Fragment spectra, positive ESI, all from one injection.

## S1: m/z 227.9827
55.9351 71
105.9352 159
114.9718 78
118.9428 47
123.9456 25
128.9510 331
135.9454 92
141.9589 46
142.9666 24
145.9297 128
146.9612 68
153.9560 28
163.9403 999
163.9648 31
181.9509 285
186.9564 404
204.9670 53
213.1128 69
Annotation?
Reads as inorganic or metal-containing ion. Observed at 7.5 min.

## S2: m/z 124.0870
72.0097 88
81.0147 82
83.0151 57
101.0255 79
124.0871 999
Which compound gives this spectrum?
Ion formula probably C6H10N3+. Observed at 7.5 min.

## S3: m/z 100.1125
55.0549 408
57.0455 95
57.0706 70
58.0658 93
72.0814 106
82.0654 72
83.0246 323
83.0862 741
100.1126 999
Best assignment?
Likely formula C6H13N ([M+H]+, ion C6H14N+). Likely class: Organonitrogen compounds. Observed at 7.5 min.
Possible structures for C6H13N [M+H]+ (probability): Cyclohexylamine, NC1CCCCC1, p=40% | none of these, p=60%
Peak assignments: 100.1126 C6H14N+ precursor | 83.0862 C6H11+ (loss of NH3) | 72.0814 C4H10N+ (loss of C2H4) | 58.0658 C3H8N+ (loss of C3H6) | 57.0706 C4H9+ (loss of C2H5N) | 55.0549 C4H7+ (loss of C2H7N)

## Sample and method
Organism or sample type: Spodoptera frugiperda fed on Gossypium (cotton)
Instrument: Q Exactive
Preparation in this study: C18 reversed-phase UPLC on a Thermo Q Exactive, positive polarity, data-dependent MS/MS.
Material: larval midgut content
Method: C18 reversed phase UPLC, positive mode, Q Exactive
Data set: Massive Cotton pos gutcontent faeces
Accession: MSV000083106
